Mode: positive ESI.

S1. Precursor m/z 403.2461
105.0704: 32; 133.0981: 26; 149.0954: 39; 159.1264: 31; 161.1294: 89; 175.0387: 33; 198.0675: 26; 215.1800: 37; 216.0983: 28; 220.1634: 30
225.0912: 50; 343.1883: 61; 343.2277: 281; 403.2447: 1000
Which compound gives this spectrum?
Ion C22H36NaO5+, likely [M+Na]+ of C22H36O5; structure open. Retention time: 7.7 min.

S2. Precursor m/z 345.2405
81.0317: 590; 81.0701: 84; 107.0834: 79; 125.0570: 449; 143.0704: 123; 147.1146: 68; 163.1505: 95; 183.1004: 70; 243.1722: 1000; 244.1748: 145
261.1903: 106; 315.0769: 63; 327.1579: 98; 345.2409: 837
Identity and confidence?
Ion C20H34NaO3+, likely [M+Na]+ of C20H34O3; structure open. Retention time: 8.1 min.
Possible structures for C20H34O3 [M+Na]+ (probability): CC(C)CC(=O)OC1CC2(C)OC(C)(C)C1CC1C(C)CCC12 0.11; CC1=CCC2(C)CCC(O)(C(C)C)C2C(OC(=O)CC(C)C)C1 0.05; CCC(C)C(=O)OC(C)(C)C12CC3CC(C1)C(C(C)(C)O)(C3)C2 0.04; something else 0.80

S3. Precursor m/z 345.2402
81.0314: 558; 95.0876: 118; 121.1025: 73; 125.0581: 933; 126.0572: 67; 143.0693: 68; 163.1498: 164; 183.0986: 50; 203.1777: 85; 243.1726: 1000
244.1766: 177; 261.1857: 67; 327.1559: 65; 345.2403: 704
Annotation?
Ion C20H34NaO3+, likely [M+Na]+ of C20H34O3; structure open. Retention time: 8.0 min.
Possible structures for C20H34O3 [M+Na]+ (probability): CC(C)CC(=O)OC1CC2(C)OC(C)(C)C1CC1C(C)CCC12 0.11; CC1=CCC2(C)CCC(O)(C(C)C)C2C(OC(=O)CC(C)C)C1 0.05; CCC(C)C(=O)OC(C)(C)C12CC3CC(C1)C(C(C)(C)O)(C3)C2 0.04; something else 0.80

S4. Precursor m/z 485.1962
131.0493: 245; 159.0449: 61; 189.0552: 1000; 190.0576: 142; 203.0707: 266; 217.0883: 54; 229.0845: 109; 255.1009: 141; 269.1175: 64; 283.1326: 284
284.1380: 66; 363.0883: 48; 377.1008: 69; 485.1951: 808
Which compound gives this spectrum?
Ion C30H29O6+, likely [M+H]+ of C30H28O6; structure open. Likely class: Coumarins and derivatives. Retention time: 7.8 min.

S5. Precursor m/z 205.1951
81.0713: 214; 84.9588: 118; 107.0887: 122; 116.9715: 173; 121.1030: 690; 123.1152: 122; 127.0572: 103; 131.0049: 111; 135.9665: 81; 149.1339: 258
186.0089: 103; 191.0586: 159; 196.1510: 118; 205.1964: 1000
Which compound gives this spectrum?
Ion formula C15H25+; adduct and structure open. Some main peaks are unassigned, so the spectrum may be mixed. Retention time: 7.7 min.

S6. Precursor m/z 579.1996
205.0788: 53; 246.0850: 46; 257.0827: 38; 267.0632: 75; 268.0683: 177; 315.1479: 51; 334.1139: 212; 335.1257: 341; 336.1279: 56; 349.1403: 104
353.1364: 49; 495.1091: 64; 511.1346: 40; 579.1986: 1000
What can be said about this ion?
Ion formula C33H32NaO8+; adduct and structure open. Another ion of the same compound would help confirm this. Retention time: 8.1 min.

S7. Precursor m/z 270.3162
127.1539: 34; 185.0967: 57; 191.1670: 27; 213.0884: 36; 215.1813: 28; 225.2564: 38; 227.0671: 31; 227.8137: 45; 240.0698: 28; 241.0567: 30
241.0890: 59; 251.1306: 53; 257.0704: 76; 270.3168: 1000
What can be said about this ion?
Ion formula probably C18H40N+. Retention time: 8.3 min.

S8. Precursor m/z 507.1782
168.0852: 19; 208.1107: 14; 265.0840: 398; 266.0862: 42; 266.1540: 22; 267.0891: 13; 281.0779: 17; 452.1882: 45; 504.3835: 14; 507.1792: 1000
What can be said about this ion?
Ion formula probably C30H28NaO6+. Retention time: 7.8 min.

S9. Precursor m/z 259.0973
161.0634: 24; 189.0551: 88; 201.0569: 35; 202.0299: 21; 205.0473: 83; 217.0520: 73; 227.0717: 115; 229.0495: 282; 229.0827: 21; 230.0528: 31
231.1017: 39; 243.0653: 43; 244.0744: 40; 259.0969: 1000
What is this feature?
Precursor loses CO to 231.1017, CH4O to 227.0717. Ion formula C15H15O4+; adduct and structure open. A better scan would help confirm this. Retention time: 8.1 min.

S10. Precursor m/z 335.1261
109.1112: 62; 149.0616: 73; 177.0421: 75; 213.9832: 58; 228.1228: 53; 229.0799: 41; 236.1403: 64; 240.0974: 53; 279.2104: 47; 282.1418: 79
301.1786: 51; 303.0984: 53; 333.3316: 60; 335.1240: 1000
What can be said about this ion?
Ion formula C19H20NaO4+; adduct and structure open. Another ion of the same compound would help confirm this. Retention time: 7.8 min.

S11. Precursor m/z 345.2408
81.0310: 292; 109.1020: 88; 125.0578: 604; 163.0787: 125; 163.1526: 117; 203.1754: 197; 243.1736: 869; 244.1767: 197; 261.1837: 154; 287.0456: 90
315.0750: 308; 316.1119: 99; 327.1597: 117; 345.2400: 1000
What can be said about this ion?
Ion formula probably C20H34NaO3+. Retention time: 8.1 min.

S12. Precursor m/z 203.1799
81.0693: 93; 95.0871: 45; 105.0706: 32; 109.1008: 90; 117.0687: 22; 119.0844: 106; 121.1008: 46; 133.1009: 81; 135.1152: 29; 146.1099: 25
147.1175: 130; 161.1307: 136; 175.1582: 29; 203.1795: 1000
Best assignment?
Precursor loses C4H8 to 147.1175. Ion C15H23+, likely [M+H-H2O]+ of C15H24O; structure open. A better scan would help confirm this. Retention time: 8.1 min.
Possible structures for C15H24O [M+H-H2O]+ (probability): CC1=C2C=C(C(C)C)CCC2(C)C(O)CC1 0.15; CC(C)C1=CC2=C(CCC2(C)O)C(C)CC1 0.10; something else 0.75

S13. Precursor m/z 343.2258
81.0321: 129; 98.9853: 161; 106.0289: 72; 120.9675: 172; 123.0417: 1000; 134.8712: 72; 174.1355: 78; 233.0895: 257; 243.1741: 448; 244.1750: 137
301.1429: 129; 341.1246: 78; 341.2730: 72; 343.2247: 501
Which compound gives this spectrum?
Ion formula probably C20H32NaO3+. Retention time: 7.8 min.

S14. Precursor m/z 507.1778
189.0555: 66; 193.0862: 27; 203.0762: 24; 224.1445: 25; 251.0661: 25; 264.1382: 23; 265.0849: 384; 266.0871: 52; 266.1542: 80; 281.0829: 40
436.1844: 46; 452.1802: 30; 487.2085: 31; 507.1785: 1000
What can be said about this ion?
Ion formula probably C30H28NaO6+. A better scan would help confirm this. Retention time: 7.8 min.

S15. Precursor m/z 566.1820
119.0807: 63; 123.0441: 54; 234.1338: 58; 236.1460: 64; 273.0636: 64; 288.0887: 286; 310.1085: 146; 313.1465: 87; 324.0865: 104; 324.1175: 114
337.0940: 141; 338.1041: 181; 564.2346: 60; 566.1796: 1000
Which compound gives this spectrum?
Ion formula probably C33H28NO8+. Another ion of the same compound would help confirm this. Retention time: 7.9 min.

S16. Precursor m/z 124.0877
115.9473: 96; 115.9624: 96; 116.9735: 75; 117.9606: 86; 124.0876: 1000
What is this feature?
Ion formula probably C6H10N3+. A better scan would help confirm this. Retention time: 8.3 min.

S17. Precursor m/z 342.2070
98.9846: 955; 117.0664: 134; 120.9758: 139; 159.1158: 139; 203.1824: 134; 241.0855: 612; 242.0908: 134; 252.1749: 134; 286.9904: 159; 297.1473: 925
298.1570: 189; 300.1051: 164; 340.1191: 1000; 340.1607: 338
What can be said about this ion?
Ion formula probably C21H28NO3+. Some main peaks are unassigned, so the spectrum may be mixed. Retention time: 7.9 min.

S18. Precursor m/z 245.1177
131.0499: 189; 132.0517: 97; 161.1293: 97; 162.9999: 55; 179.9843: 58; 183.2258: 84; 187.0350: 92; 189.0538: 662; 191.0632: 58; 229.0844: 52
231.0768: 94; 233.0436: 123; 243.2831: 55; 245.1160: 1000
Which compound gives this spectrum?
Precursor loses C4H8 to 189.0538. No formula scored well. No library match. Retention time: 7.7 min.

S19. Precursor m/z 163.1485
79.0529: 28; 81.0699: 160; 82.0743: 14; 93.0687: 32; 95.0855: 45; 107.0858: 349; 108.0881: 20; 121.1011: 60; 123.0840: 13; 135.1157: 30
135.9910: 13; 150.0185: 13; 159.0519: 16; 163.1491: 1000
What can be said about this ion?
Precursor loses C3H6 to 121.1011, C4H8 to 107.0858, C5H8 to 95.0855. Ion formula C12H19+; adduct and structure open. A better scan would help confirm this. Retention time: 8.1 min.

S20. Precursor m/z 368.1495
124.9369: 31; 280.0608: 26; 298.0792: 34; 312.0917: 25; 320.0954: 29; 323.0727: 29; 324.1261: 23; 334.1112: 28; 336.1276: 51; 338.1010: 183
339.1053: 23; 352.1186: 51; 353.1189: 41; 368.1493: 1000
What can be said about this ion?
Ion formula probably C21H22NO5+. Retention time: 7.8 min.

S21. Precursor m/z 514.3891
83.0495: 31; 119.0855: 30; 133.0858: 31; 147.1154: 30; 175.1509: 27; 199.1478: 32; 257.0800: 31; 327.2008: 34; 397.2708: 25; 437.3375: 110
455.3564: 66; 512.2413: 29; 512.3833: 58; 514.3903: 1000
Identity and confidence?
Ion formula probably C32H52NO4+. A better scan would help confirm this. Retention time: 8.3 min.

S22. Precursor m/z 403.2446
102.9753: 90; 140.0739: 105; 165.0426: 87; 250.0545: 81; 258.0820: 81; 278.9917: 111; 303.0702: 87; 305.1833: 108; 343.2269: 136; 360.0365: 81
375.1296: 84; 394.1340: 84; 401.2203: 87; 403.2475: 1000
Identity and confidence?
Ion formula probably C22H36NaO5+. A better scan would help confirm this. Retention time: 7.7 min.

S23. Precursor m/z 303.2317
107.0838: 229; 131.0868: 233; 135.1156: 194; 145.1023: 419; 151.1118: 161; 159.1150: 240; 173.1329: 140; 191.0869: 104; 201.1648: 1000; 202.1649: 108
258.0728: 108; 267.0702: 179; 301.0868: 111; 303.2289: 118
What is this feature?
Ion formula probably C20H31O2+. Retention time: 7.9 min.

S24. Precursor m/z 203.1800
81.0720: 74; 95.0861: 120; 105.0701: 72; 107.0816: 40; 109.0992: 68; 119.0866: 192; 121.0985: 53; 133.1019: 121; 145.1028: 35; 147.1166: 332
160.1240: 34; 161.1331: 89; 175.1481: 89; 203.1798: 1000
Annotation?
Precursor loses C2H4 to 175.1481, C3H6 to 161.1331, C4H8 to 147.1166. Ion C15H23+, likely [M+H-H2O]+ of C15H24O; structure open. A better scan would help confirm this. Retention time: 8.0 min.
Possible structures for C15H24O [M+H-H2O]+ (probability): CC1=C2C=C(C(C)C)CCC2(C)C(O)CC1 0.15; CC(C)C1=CC2=C(CCC2(C)O)C(C)CC1 0.10; something else 0.75

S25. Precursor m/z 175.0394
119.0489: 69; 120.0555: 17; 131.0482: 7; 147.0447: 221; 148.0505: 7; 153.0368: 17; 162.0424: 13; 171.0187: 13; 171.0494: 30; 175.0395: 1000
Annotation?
Precursor loses CO to 147.0447. Ion formula C10H7O3+; adduct and structure open. A better scan would help confirm this. Retention time: 8.2 min.

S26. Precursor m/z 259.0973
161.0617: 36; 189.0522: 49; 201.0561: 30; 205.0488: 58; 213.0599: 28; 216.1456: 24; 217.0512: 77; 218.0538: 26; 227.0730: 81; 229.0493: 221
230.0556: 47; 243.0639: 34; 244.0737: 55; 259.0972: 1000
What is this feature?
Precursor loses C3H6 to 217.0512. Ion formula C15H15O4+; adduct and structure open. A better scan would help confirm this. Retention time: 8.1 min.

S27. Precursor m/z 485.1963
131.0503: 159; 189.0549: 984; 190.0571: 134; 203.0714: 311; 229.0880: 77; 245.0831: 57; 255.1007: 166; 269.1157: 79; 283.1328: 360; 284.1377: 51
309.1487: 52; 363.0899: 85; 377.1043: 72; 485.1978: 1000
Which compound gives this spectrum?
Ion formula C30H29O6+; adduct and structure open. A better scan would help confirm this. Retention time: 7.8 min.
Possible structures for C30H28O6 [M+H]+ (probability): Thamnosin, COc1cc2oc(=O)ccc2cc1C=CC1(C)CCC(C)=CC1c1cc2ccc(=O)oc2cc1OC 0.06; C=C(C)C1C(c2c(OC)ccc3ccc(=O)oc23)C=C(C)CC1c1c(OC)ccc2ccc(=O)oc12 0.04; COc1ccc2ccc(=O)oc2c1C=CC1(C)CCC(C)=CC1c1c(OC)ccc2ccc(=O)oc12 0.04; something else 0.86

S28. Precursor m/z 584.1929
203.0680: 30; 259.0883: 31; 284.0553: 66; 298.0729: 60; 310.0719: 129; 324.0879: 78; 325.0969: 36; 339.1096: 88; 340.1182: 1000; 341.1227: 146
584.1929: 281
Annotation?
Tentatively Cn1c2c(OC3c4c(ccc5ccc(=O)oc45)OC(C)(C)C3O)c(O)ccc2c(=O)c2c(O)cc3c(c21)C=CC(C)(C)O3 or a related isomer (C33H29NO9, [M+H]+). Retention time: 7.8 min.
Possible structures for C33H29NO9 [M+H]+ (probability): Cn1c2c(OC3c4c(ccc5ccc(=O)oc45)OC(C)(C)C3O)c(O)ccc2c(=O)c2c(O)cc3c(c21)C=CC(C)(C)O3 0.41; something else 0.59

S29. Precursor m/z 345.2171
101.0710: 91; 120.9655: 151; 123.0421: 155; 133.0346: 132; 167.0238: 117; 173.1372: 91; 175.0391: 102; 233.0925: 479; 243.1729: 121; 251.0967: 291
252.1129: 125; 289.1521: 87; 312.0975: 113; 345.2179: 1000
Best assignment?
Ion formula probably C16H35NaO4P+. Retention time: 7.9 min.

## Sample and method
Organism: Citrus sinensis
Mass spectrometer: maXis 4G
Preparation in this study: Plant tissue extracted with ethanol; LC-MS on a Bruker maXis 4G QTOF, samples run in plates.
Health: Unclassified
Hlb disease rating: 2.5
Strain: Valencia
Material: Roots
Genotype: rootstock: Swingle
Data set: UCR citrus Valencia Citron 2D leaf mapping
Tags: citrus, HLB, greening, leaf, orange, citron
